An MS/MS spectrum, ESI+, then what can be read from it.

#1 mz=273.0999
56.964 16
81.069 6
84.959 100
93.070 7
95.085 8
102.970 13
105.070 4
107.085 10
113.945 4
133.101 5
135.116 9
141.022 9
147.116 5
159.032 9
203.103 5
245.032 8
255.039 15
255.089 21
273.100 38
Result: Mass differences fit H2O to 255.089. Fragments with one fitting formula: 135.116 C10H15+, 107.085 C8H11+, 95.085 C7H11+, 93.070 C7H9+, 81.069 C6H9+. Retention time: 417 s.

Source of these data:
Sample origin: Homo sapiens
MS platform: Orbitrap Fusion Lumos
Extract: cold ethanol protein precipitation
Group: suite 1 material B
Method: C18 HSS T3, positive mode
Material: plasma (NIST RM 8231 suite)
Title: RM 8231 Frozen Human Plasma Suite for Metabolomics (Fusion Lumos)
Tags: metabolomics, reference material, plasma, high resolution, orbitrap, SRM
